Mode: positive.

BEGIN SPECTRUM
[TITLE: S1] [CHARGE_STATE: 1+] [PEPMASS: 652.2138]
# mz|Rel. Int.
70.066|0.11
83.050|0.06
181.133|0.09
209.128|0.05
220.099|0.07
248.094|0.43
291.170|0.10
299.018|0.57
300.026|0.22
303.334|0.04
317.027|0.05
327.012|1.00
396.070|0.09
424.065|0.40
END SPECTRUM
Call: Best ion formula, uncertain: C32H39BrN5O5+. RT = 363 s.
Peaks:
  70.066 = C4H8N+
  83.050 = C5H7O+
  181.133 = C10H17N2O+
  209.128 = C11H17N2O2+
  291.170 = C16H23N2O3+
  299.018 = C15H12BrN2+
  300.026 = C15H13BrN2+•
  327.012 = C16H12BrN2O+
  396.070 = C20H19BrN3O+
  424.065 = C21H19BrN3O2+
Chance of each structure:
  CC(C)CC1C(=O)N2CCCC2C2(O)OC(NC(=O)C3(O)C=C4c5cccc6[nH]c(Br)c(c56)CC4N(C)C3)(C(C)C)C(=O)N12 as [M+H-H2O]+, p=0.08
  CCC(C)C1C(=O)N2CCCC2C2(O)OC(NC(=O)C3=CN(C)C4Cc5c(Br)[nH]c6cccc(c56)C4=C3)(C(C)C)C(=O)N12 as [M+H]+ (in silico), p=0.04
  CC(C)CC1C(=O)N2CCCC2C2(O)OC(NC(=O)C3=CN(C)C4Cc5c(Br)[nH]c6cccc(c56)C4=C3)(C(C)C)C(=O)N12 as [M+H]+ (in silico), p=0.03
  something else, p=0.85

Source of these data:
Acquired on: Q Exactive HF
Preparation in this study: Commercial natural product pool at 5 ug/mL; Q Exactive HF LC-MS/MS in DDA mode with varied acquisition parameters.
Method: DDA, MS2 resolution 15K
Dose: 5 ug/mL
Material: commercial natural products pool
Data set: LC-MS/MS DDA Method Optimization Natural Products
Tags: Natural compounds, Parameters, DDA
Repository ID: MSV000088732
